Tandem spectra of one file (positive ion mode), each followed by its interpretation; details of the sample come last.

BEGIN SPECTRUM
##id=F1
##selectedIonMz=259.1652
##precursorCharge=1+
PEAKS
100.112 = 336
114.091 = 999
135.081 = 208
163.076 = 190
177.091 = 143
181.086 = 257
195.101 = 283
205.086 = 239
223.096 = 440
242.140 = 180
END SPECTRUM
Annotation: Likely formula C12H22N2O4 ([M+H]+, ion C12H23N2O4+). RT = 3.0 min.
Peak formulas, by exact mass: 242.140 C12H20NO4+ (loss of NH3); 195.101 C11H15O3+ (loss of CH8N2O); 181.086 C10H13O3+ (loss of C2H10N2O); 177.091 C11H13O2+ (loss of CH10N2O2); 163.076 C10H11O2+ (loss of C2H12N2O2); 135.081 C9H11O+; 114.091 C6H12NO+; 100.112 C6H14N+

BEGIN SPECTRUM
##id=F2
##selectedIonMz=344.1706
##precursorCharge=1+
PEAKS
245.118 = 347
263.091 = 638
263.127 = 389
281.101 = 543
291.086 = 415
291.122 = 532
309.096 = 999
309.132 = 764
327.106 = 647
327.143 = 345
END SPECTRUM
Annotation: The ion is C16H26NO7+. RT = 3.5 min.
Peak formulas, by exact mass: 327.143 C16H23O7+ (loss of NH3); 291.122 C16H19O5+ (loss of 2 H2O + NH3); 263.091 C14H15O5+ (loss of C2H11NO2); 245.118 C15H17O3+ (loss of CH9NO4)

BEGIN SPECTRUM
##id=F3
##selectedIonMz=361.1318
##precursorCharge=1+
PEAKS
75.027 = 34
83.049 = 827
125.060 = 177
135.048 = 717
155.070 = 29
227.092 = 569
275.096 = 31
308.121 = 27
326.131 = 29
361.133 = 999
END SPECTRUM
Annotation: Fragments with one fitting formula: 125.060 C7H9O2+, 83.049 C5H7O+. Ranked ion formulas (unconfirmed): C16H25O7S+, score 0.30. RT = 3.7 min

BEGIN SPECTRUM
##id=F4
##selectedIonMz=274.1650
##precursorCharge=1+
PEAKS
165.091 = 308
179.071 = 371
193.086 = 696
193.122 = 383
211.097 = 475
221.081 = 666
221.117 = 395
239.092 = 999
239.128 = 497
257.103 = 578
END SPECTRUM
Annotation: Likely formula C13H20O5 ([M+NH4]+, ion C13H24NO5+). This scan alone may not settle the call. RT = 3.8 min.
Peak formulas, by exact mass: 239.128 C13H19O4+ (loss of H2O + NH3); 221.117 C13H17O3+ (loss of 2 H2O + NH3); 211.097 C11H15O4+ (loss of C2H9NO); 193.122 C12H17O2+ (loss of CH7NO3); 193.086 C11H13O3+ (loss of C2H11NO2); 179.071 C10H11O3+ (loss of C3H13NO2); 165.091 C10H13O2+

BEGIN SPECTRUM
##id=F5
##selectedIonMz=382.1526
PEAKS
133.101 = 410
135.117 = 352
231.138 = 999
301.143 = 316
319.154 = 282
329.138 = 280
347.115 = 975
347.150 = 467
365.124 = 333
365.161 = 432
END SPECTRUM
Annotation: Precursor loses H2O + NH3 to 347.115. Fragments with one fitting formula: 135.117 C10H15+, 133.101 C10H13+. RT = 5.1 min

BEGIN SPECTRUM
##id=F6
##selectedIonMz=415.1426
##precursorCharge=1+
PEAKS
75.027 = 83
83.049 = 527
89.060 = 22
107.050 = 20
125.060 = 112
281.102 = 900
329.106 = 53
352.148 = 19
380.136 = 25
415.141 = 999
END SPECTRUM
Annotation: Ranked ion formulas (unconfirmed): C19H27O8S+, score 0.67. The first would be C19H26O8S as [M+H]+. Under C19H27O8S+: main product ions: 329.106 C15H21O6S+, 281.102 C14H17O6+, 125.060 C7H9O2+, 83.049 C5H7O+, 75.027 C3H7S+. RT = 5.4 min

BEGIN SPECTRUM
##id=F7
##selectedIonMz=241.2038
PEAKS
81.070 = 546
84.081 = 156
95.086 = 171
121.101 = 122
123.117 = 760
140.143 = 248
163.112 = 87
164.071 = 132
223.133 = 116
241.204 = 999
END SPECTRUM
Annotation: Fragments with one fitting formula: 140.143 C9H18N+, 84.081 C5H10N+. RT = 5.6 min

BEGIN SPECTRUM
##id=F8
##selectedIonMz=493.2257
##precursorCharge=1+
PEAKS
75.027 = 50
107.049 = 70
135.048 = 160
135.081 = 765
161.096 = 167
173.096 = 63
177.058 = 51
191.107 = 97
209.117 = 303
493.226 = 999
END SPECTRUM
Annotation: Ranked ion formulas (unconfirmed): C26H37O7S+, score 0.83. Under C26H37O7S+: peaks explained: 209.117 C12H17O3+, 191.107 C12H15O2+, 177.058 C7H13O3S+, 173.096 C12H13O+, 161.096 C11H13O+, 135.081 C9H11O+, 135.048 C5H11O2S+, 107.049 C7H7O+, 75.027 C3H7S+. RT = 5.8 min

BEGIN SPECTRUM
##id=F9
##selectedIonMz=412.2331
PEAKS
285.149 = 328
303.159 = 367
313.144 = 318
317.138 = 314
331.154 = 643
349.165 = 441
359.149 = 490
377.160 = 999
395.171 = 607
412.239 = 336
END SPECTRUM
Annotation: Likely formula C21H30O7 ([M+NH4]+, ion C21H34NO7+). RT = 6.0 min.
Peak formulas, by exact mass: 349.165 C19H25O6+ (loss of C2H9NO); 331.154 C19H23O5+ (loss of C2H11NO2); 317.138 C18H21O5+ (loss of C3H13NO2); 313.144 C19H21O4+ (loss of C2H13NO3); 303.159 C18H23O4+; 285.149 C18H21O3+

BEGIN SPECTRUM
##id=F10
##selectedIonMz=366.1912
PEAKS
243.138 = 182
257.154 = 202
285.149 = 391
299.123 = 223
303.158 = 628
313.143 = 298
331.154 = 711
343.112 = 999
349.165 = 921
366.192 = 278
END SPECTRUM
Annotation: Likely formula C19H24O6 ([M+NH4]+, ion C19H28NO6+). RT = 6.4 min.
Peak formulas, by exact mass: 366.192 C19H28NO6+ (precursor); 349.165 C19H25O6+ (loss of NH3); 331.154 C19H23O5+ (loss of H2O + NH3); 313.143 C19H21O4+ (loss of 2 H2O + NH3); 303.158 C18H23O4+ (loss of CH5NO2); 285.149 C18H21O3+ (loss of CH7NO3); 257.154 C17H21O2+; 243.138 C16H19O2+

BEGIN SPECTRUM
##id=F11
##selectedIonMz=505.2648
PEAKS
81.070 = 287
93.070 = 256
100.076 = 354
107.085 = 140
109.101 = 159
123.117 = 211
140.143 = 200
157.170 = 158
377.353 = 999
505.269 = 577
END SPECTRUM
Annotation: Fragments with one fitting formula: 157.170 C9H21N2+, 140.143 C9H18N+, 123.117 C9H15+, 109.101 C8H13+, 107.085 C8H11+, 100.076 C5H10NO+, 93.070 C7H9+, 81.070 C6H9+. RT = 6.6 min

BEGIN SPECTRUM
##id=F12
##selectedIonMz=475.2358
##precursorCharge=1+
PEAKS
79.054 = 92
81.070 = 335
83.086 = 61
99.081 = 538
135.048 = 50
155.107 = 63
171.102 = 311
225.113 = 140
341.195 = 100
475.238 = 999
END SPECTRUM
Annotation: Ion formula probably C23H39O8S+. RT = 6.7 min.
Peak formulas, by exact mass: 475.238 C23H39O8S+ (precursor); 341.195 C18H29O6+; 225.113 C12H17O4+; 171.102 C9H15O3+; 155.107 C9H15O2+; 135.048 C5H11O2S+; 99.081 C6H11O+; 83.086 C6H11+; 81.070 C6H9+; 79.054 C6H7+

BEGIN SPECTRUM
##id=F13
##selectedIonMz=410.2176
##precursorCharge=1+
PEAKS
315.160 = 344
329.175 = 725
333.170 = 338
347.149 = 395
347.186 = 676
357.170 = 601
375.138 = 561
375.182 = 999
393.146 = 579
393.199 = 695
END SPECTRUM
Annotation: Likely formula C21H28O7 ([M+NH4]+, ion C21H32NO7+). RT = 6.8 min.
Peak formulas, by exact mass: 357.170 C21H25O5+ (loss of 2 H2O + NH3); 347.186 C20H27O5+ (loss of CH5NO2); 347.149 C19H23O6+ (loss of C2H9NO); 333.170 C19H25O5+ (loss of C2H7NO2); 329.175 C20H25O4+ (loss of CH7NO3); 315.160 C19H23O4+ (loss of C2H9NO3)

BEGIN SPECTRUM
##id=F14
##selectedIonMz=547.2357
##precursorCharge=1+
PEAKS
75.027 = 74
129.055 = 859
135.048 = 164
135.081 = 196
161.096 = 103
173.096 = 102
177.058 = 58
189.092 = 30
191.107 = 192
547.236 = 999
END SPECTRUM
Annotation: Fragments with one fitting formula: 135.081 C9H11O+, 129.055 C6H9O3+. Ranked ion formulas (unconfirmed): C29H39O8S+, score 0.15. RT = 7.1 min

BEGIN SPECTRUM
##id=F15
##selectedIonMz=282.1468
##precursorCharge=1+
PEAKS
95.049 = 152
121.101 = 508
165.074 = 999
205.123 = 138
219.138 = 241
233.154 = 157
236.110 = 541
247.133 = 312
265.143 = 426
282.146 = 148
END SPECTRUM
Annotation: Fragments with one fitting formula: 121.101 C9H13+, 95.049 C6H7O+. RT = 7.2 min

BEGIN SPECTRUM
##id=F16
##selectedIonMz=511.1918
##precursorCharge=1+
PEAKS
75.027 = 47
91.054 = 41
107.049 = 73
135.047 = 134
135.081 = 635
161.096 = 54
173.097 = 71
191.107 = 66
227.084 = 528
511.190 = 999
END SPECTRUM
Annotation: Fragments with one fitting formula: 135.081 C9H11O+, 107.049 C7H7O+, 91.054 C7H7+. RT = 7.3 min

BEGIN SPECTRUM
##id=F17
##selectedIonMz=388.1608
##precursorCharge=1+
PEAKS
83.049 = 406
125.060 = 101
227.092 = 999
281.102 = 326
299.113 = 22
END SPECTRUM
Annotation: Ranked ion formulas (unconfirmed): C17H26NO9+, score 0.89. The first would be C17H22O9 as [M+NH4]+. Under C17H26NO9+: assigned ions: 281.102 C14H17O6+, 227.092 C11H15O5+, 125.060 C7H9O2+, 83.049 C5H7O+. RT = 7.3 min

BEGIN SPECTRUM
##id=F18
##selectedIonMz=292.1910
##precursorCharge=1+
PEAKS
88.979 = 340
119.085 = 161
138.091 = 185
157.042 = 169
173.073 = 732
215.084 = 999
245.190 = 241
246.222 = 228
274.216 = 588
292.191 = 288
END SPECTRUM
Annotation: Ion formula probably C17H26NO3+. Some main peaks are unassigned, so the spectrum may be mixed. RT = 7.3 min

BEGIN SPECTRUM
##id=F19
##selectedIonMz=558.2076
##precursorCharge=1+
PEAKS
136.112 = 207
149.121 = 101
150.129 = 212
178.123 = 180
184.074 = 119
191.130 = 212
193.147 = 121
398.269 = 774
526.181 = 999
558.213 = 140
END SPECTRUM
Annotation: Precursor loses CH4O to 526.181. Fragments with one fitting formula: 136.112 C9H14N+. RT = 7.4 min

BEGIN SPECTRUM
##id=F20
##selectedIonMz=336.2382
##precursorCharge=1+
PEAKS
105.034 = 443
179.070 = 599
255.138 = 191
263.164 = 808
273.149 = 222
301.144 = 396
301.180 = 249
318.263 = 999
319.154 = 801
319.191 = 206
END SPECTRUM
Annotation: Ion formula probably C16H34NO6+. This spectrum alone may not be enough to confirm it. Some main peaks are unassigned, so the spectrum may be mixed. RT = 7.5 min

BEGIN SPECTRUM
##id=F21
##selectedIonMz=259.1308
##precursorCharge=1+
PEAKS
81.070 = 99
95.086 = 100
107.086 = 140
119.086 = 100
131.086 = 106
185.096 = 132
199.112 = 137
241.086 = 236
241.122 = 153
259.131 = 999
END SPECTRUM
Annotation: Likely formula C14H20O3 ([M+Na]+, ion C14H20NaO3+). Another ion of the same compound would help confirm this. RT = 7.7 min.
Peak formulas, by exact mass: 259.131 C14H20NaO3+ (precursor); 199.112 C14H15O+ (loss of H5NaO2); 185.096 C13H13O+ (loss of CH7NaO2); 131.086 C10H11+; 119.086 C9H11+; 107.086 C8H11+; 95.086 C7H11+; 81.070 C6H9+

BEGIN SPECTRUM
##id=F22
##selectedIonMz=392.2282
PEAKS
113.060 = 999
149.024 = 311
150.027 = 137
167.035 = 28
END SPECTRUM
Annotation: Likely C=C(C)C(=O)OCCOCCOCCOCCOCCOC(=O)C(=C)C (C18H30O8, [M+NH4]+). RT = 7.9 min.
Chance of each structure for C18H30O8 [M+NH4]+: C=C(C)C(=O)OCCOCCOCCOCCOCCOC(=O)C(=C)C (70%); something else (30%)
Peak formulas, by exact mass: 149.024 C8H5O3+; 113.060 C6H9O2+ from *CCOC(=O)C(=C)C

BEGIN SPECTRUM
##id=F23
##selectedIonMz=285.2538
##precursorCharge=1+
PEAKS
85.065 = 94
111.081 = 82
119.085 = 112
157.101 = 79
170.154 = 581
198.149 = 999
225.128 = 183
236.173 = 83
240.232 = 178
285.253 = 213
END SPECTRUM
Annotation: Ion formula probably C16H33N2O2+. Another ion of the same compound would help confirm this. RT = 8.0 min.
Peak formulas, by exact mass: 285.253 C16H33N2O2+ (precursor); 240.232 C15H30NO+ (loss of CH3NO); 198.149 C11H20NO2+ (loss of C5H13N); 170.154 C10H20NO+; 119.085 C9H11+; 111.081 C7H11O+; 85.065 C5H9O+

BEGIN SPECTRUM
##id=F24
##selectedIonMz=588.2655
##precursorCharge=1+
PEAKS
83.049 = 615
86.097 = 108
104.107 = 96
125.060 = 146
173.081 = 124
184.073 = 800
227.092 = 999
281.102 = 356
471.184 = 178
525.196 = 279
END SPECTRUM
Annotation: Ranked ion formulas (unconfirmed): C27H42NO13+, score 0.86. Under C27H42NO13+: fragment formulas: 525.196 C25H33O12+, 281.102 C14H17O6+, 227.092 C11H15O5+, 173.081 C8H13O4+, 125.060 C7H9O2+, 83.049 C5H7O+. RT = 8.1 min

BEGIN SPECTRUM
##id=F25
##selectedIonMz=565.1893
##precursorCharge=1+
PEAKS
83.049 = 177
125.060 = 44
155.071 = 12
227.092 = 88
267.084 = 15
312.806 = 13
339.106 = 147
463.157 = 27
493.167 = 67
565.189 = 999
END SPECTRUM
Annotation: Ion formula probably C25H34NaO13+. RT = 8.1 min.
Peak formulas, by exact mass: 565.189 C25H34NaO13+ (precursor); 463.157 C21H28NaO10+; 339.106 C14H20NaO8+; 267.084 C11H16NaO6+; 227.092 C11H15O5+; 155.071 C8H11O3+; 125.060 C7H9O2+; 83.049 C5H7O+

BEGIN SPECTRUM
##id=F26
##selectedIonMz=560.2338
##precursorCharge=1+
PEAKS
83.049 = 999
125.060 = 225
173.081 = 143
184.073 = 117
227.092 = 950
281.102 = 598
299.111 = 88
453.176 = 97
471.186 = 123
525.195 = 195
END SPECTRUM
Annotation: Likely formula C25H34O13 ([M+NH4]+, ion C25H38NO13+). RT = 8.1 min.
Peak formulas, by exact mass: 471.186 C22H31O11+ (loss of C3H7NO2); 453.176 C22H29O10+; 281.102 C14H17O6+; 227.092 C11H15O5+; 184.073 C9H12O4+•; 173.081 C8H13O4+; 125.060 C7H9O2+; 83.049 C5H7O+

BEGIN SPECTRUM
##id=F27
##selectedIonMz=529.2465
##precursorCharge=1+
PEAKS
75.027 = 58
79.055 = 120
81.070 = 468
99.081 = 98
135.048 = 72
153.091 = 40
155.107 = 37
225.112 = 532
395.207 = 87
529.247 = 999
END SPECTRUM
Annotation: Ranked ion formulas (unconfirmed): C26H41O9S+, score 0.82. Under C26H41O9S+: fragment formulas: 395.207 C21H31O7+, 225.112 C12H17O4+, 155.107 C9H15O2+, 153.091 C9H13O2+, 135.048 C5H11O2S+, 99.081 C6H11O+, 81.070 C6H9+, 79.055 C6H7+, 75.027 C3H7S+. RT = 8.1 min

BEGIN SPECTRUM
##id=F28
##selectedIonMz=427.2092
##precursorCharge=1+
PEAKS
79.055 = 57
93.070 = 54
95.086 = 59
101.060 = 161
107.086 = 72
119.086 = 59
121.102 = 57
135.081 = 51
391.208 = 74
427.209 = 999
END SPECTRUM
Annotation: Ion formula probably C23H32NaO6+. RT = 8.1 min.
Chance of each structure for C23H32O6 [M+Na]+: Mer-NF-5003-B, CC1CCC2C(C)(C)C(O)C(O)CC2(C)C12Cc1c(O)cc(CO)c(C=O)c1O2 (17%); something else (83%)
Peak formulas, by exact mass: 427.209 C23H32NaO6+ (precursor); 135.081 C9H11O+; 121.102 C9H13+; 119.086 C9H11+; 107.086 C8H11+; 101.060 C5H9O2+; 95.086 C7H11+; 93.070 C7H9+; 79.055 C6H7+

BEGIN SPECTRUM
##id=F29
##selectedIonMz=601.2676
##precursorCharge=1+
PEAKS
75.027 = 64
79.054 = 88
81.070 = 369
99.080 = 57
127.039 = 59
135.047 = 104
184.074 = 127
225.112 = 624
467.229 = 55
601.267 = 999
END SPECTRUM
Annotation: Fragments with one fitting formula: 127.039 C6H7O3+, 99.080 C6H11O+, 81.070 C6H9+, 79.054 C6H7+. RT = 8.2 min

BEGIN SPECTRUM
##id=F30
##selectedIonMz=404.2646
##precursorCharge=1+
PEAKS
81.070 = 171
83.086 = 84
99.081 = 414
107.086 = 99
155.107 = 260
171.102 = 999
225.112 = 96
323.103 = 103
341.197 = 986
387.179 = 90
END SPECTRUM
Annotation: Likely formula C20H34O7 ([M+NH4]+, ion C20H38NO7+). RT = 8.4 min.
Peak formulas, by exact mass: 341.197 C18H29O6+ (loss of C2H9NO); 171.102 C9H15O3+; 155.107 C9H15O2+; 107.086 C8H11+; 99.081 C6H11O+; 83.086 C6H11+; 81.070 C6H9+

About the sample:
Source given for the study: Ocean Environmental Samples
Instrument: Q Exactive
Method: Q Exactive
Project: 220420 EcoHABMBARI0421 EnvMetabOrbi
Accession: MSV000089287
